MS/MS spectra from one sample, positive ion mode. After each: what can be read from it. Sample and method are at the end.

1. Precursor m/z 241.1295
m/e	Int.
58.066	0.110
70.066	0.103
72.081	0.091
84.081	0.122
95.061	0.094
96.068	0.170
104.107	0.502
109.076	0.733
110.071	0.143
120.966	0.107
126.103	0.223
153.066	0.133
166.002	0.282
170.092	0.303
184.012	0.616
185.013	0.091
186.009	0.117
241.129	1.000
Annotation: Likely Anserine, Cn1cncc1CC(NC(=O)CCN)C(=O)O (C10H16N4O3, [M+H]+). tR 0.3 min.
Possible structures for C10H16N4O3 [M+H]+ (probability): Anserine, Cn1cncc1CC(NC(=O)CCN)C(=O)O (0.83); Balenine, Cn1cnc(CC(NC(=O)CCN)C(=O)O)c1 (0.03); other (0.14)
Peaks: 241.129 = C10H17N4O3+ (precursor); 170.092 = C7H12N3O2+ (*NC(Cc1cncn1C)C(=O)O); 153.066 = C7H9N2O2+ (*C(Cc1cncn1C)C(=O)O); 126.103 = C6H12N3+; 110.071 = C5H8N3+ histidine immonium; 109.076 = C6H9N2+; 104.107 = C5H14NO+; 95.061 = C5H7N2+ (*Cc1cncn1C); 84.081 = C5H10N+; 72.081 = C4H10N+; 70.066 = C4H8N+; 58.066 = C3H8N+

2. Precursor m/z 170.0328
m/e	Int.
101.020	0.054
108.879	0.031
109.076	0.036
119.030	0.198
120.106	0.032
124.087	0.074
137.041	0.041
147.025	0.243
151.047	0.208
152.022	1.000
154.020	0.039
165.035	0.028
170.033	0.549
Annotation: Best ion formula, uncertain: C4H9KN3O2+. This ion alone may not settle the call. tR 0.3 min.
Peaks: 170.033 = C4H9KN3O2+ (precursor); 152.022 = C4H7KN3O+ loss of H2O

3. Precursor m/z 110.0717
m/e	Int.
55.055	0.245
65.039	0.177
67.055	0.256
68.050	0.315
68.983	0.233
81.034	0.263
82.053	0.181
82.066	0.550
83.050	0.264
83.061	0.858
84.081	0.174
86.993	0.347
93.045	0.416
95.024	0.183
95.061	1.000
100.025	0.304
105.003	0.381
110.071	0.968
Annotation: Likely formula C5H7N3 ([M+H]+, ion C5H8N3+). tR 0.3 min.

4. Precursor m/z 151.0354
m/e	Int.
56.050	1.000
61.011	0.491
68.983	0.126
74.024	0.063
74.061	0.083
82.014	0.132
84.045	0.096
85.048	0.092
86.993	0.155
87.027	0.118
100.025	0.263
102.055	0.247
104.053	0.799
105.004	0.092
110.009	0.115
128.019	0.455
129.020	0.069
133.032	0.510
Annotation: Small ions: 84.045 C4H6NO+, 74.024 C2H4NO2+. Formula: undetermined. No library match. tR 0.3 min.

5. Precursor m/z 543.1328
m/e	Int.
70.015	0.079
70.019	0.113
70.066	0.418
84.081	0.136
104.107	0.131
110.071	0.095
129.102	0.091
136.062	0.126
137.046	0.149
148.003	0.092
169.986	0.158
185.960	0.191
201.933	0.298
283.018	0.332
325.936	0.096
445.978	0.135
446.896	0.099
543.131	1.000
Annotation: Small ions: 110.071 C5H8N3+, 104.107 C5H14NO+, 84.081 C5H10N+, 70.066 C4H8N+. Possible markers: 110.071 (histidine immonium), 104.107 (choline), 84.081 (lysine or pipecolate immonium). Formula: undetermined. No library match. tR 0.4 min.

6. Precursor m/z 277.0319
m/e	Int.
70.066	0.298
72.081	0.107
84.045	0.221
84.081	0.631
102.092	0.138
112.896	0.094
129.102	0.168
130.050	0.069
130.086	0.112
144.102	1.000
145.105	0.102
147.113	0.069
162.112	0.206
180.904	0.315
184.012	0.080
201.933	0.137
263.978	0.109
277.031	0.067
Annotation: Small ions: 130.050 C5H8NO3+, 84.045 C4H6NO+, 72.081 C4H10N+, 70.066 C4H8N+. Possible markers: 84.045 (glutamate or glutamine fragment), 70.066 (proline immonium). Formula: undetermined. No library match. tR 0.3 min.

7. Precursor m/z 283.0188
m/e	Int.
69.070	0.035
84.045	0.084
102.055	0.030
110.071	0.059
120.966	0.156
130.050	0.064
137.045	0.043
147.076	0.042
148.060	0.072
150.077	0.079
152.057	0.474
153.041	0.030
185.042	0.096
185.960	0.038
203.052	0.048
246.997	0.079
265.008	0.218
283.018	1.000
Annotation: Likely formula C6H13O9P ([M+Na]+, ion C6H13NaO9P+). tR 0.3 min.

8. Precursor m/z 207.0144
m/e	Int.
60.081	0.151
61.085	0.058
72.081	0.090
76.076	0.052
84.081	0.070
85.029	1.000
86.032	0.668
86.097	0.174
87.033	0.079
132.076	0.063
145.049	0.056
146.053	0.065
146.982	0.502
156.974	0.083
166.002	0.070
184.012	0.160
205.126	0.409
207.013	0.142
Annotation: Formula: undetermined. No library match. tR 0.3 min.

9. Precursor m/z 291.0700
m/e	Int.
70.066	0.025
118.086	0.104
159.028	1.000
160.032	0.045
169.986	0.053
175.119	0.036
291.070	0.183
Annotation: Likely Inosine, O=c1nc[nH]c2c1ncn2C1OC(CO)C(O)C1O (C10H12N4O5, [M+Na]+). Class: Purine nucleosides. tR 0.3 min.
Possible structures for C10H12N4O5 [M+Na]+ (probability): Inosine, O=c1nc[nH]c2c1ncn2C1OC(CO)C(O)C1O (0.73); Allopurinol riboside, OCC1OC(n2ncc3c(O)ncnc32)C(O)C1O (0.04); other (0.23)
Peaks: 291.070 = C10H12N4NaO5+ (precursor); 159.028 = C5H4N4NaO+

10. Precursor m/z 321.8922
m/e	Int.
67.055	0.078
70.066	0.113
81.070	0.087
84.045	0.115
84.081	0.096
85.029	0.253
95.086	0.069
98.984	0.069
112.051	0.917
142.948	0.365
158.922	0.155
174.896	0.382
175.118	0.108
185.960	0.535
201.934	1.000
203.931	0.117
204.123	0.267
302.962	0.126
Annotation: Likely inorganic or metal-containing ion. tR 0.3 min.

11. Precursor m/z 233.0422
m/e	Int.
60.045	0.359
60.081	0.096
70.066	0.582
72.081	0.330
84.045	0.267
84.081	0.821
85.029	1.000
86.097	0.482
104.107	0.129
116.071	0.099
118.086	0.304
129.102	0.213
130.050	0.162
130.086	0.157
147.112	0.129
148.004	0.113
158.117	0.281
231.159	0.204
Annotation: Small ions: 130.050 C5H8NO3+, 116.071 C5H10NO2+, 85.029 C4H5O2+, 84.081 C5H10N+, 84.045 C4H6NO+, 72.081 C4H10N+, 70.066 C4H8N+, 60.045 C2H6NO+. Possible markers: 85.029 (the acylcarnitine marker), 84.081 (lysine or pipecolate immonium), 84.045 (glutamate or glutamine fragment). Formula: undetermined. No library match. tR 0.3 min.

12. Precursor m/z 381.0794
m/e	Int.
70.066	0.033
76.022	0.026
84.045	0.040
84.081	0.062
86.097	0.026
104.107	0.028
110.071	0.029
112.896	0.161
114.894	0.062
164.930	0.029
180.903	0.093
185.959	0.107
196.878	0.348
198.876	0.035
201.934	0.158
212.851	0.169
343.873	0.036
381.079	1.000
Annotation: Likely inorganic or metal-containing ion. tR 0.3 min.

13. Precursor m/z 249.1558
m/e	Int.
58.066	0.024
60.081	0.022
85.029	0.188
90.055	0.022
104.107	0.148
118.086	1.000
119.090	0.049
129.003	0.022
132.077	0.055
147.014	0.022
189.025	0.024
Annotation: Small ions: 118.086 C5H12NO2+, 104.107 C5H14NO+, 85.029 C4H5O2+. Possible markers: 85.029 (the acylcarnitine marker). Formula: undetermined. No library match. tR 0.3 min.

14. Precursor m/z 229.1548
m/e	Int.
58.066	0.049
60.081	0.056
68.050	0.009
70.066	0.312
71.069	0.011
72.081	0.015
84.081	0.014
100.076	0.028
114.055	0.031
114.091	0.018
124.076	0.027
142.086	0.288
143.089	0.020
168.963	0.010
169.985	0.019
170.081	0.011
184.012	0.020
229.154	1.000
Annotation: [M]+ of C11H21N2O3; best candidate, uncertain: Tmap, CC(C(=O)N1CCCC1C(=O)[O-])[N+](C)(C)C. tR 0.3 min.
Possible structures for C11H20N2O3 [M]+ (probability): Tmap, CC(C(=O)N1CCCC1C(=O)[O-])[N+](C)(C)C (0.69); other (0.31)
Peaks: 229.154 = C11H21N2O3+ (precursor); 142.086 = C7H12NO2+ loss of C4H9NO; 124.076 = C7H10NO+; 114.091 = C6H12NO+; 114.055 = C5H8NO2+; 100.076 = C5H10NO+; 84.081 = C5H10N+; 72.081 = C4H10N+; 70.066 = C4H8N+; 60.081 = C3H10N+; 58.066 = C3H8N+

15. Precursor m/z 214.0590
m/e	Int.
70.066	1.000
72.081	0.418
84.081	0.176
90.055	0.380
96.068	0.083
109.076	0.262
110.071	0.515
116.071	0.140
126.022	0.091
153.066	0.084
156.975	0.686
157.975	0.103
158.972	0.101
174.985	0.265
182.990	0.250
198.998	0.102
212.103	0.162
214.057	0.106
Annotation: Best ion formula, uncertain: C6H13KN3O3+. The call may need more than this one scan. tR 0.3 min.
Possible structures for C6H13N3O3 [M+K]+ (probability): Citrulline, NC(=O)NCCCC(N)C(=O)O (0.53); other (0.47)
Peaks: 214.057 = C6H13KN3O3+ (precursor); 116.071 = C5H10NO2+ loss of CH3KN2O; 110.071 = C5H8N3+; 109.076 = C6H9N2+; 90.055 = C3H8NO2+; 84.081 = C5H10N+; 72.081 = C4H10N+; 70.066 = C4H8N+

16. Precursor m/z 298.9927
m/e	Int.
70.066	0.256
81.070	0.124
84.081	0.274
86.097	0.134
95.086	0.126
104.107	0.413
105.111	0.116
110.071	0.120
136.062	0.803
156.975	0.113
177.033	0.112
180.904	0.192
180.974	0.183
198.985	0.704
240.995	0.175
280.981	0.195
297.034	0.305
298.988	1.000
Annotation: Small ions: 95.086 C7H11+, 86.097 C5H12N+, 84.081 C5H10N+, 81.070 C6H9+, 70.066 C4H8N+. Possible markers: 86.097 (leucine or isoleucine immonium), 84.081 (lysine or pipecolate immonium), 70.066 (proline immonium). Formula: undetermined. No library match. tR 0.3 min.

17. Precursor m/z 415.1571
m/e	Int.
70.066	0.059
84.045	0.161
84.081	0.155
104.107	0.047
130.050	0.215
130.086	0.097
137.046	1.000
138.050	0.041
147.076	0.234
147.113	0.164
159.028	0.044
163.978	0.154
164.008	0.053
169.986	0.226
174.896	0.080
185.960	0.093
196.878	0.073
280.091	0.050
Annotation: Small ions: 147.113 C6H15N2O2+, 147.076 C5H11N2O3+, 130.050 C5H8NO3+, 84.081 C5H10N+, 84.045 C4H6NO+, 70.066 C4H8N+. Possible markers: 84.081 (lysine or pipecolate immonium), 84.045 (glutamate or glutamine fragment). Formula: undetermined. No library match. tR 0.3 min.

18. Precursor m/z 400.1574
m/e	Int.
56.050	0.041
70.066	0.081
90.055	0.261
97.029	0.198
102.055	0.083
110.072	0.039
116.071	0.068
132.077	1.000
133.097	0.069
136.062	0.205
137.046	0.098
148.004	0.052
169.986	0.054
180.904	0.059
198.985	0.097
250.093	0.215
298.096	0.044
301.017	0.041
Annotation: Small ions: 133.097 C5H13N2O2+, 116.071 C5H10NO2+, 102.055 C4H8NO2+, 97.029 C5H5O2+, 90.055 C3H8NO2+, 70.066 C4H8N+. Formula: undetermined. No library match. tR 0.3 min.

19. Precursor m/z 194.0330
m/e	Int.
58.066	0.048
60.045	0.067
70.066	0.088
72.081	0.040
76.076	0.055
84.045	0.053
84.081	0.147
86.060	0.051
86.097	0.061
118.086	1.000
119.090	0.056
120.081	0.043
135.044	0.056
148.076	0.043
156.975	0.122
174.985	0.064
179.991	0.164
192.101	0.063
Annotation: Small ions: 86.060 C4H8NO+, 84.045 C4H6NO+, 60.045 C2H6NO+. Formula: undetermined. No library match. tR 0.3 min.

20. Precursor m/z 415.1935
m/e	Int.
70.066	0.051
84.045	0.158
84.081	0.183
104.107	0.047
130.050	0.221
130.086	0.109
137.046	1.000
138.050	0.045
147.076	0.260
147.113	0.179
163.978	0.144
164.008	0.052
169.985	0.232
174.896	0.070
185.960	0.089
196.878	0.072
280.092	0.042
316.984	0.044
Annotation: Small ions: 147.113 C6H15N2O2+, 147.076 C5H11N2O3+, 130.050 C5H8NO3+, 84.081 C5H10N+, 84.045 C4H6NO+, 70.066 C4H8N+. Possible markers: 84.081 (lysine or pipecolate immonium), 84.045 (glutamate or glutamine fragment). Formula: undetermined. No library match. tR 0.3 min.

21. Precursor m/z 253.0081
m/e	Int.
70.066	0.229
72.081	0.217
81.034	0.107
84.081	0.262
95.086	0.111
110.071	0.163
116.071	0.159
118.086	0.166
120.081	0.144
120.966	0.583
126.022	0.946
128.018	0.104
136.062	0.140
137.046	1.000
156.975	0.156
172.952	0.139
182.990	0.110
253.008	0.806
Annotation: Losses from the precursor: C5H8O4 to 120.966. Formula: undetermined. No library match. tR 0.3 min.

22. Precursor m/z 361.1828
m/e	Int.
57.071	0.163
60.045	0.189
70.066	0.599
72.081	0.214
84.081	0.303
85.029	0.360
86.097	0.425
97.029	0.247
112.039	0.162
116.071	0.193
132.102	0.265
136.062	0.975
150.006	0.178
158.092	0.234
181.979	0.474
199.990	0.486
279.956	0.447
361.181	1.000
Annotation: Small ions: 158.092 C6H12N3O2+, 116.071 C5H10NO2+, 112.039 C5H6NO2+, 97.029 C5H5O2+, 86.097 C5H12N+, 85.029 C4H5O2+, 84.081 C5H10N+, 72.081 C4H10N+, 70.066 C4H8N+, 60.045 C2H6NO+, 57.071 C4H9+. Possible markers: 86.097 (leucine or isoleucine immonium), 84.081 (lysine or pipecolate immonium), 70.066 (proline immonium). Formula: undetermined. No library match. tR 0.4 min.

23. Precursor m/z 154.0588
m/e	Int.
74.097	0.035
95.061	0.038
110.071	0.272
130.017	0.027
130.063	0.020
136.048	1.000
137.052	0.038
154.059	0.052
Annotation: [M+Na]+ of C4H9N3O2; best candidate, uncertain: Creatine, CN(CC(=O)O)C(=N)N. This ion alone may not settle the call. tR 0.3 min.
Peaks: 154.059 = C4H9N3NaO2+ (precursor); 136.048 = C4H7N3NaO+ loss of H2O

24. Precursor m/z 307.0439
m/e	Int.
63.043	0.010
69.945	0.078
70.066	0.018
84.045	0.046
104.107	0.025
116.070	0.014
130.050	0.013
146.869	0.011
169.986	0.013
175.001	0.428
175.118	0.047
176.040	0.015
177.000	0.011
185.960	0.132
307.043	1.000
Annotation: [M+K]+ of C10H12N4O5; best candidate, uncertain: Inosine, O=c1nc[nH]c2c1ncn2C1OC(CO)C(O)C1O. This ion alone may not settle the call. tR 0.3 min.
Peaks: 307.043 = C10H12KN4O5+ (precursor); 175.001 = C5H4KN4O+; 84.045 = C4H6NO+; 70.066 = C4H8N+

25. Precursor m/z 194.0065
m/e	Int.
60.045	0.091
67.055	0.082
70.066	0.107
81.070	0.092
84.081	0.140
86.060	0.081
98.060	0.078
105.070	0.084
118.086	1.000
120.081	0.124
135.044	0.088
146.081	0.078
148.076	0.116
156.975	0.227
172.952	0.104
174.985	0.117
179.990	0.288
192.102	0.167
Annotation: Formula: undetermined. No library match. tR 0.3 min.

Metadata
Sample origin: Mus musculus
Acquired on: Q Exactive Plus
Material: oesophagus
Time: 17 days after infection
Treatment: infected, benznidazole
Method: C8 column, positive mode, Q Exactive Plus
Health: acute Chagas disease
Strain: C3H/HeJ
Title: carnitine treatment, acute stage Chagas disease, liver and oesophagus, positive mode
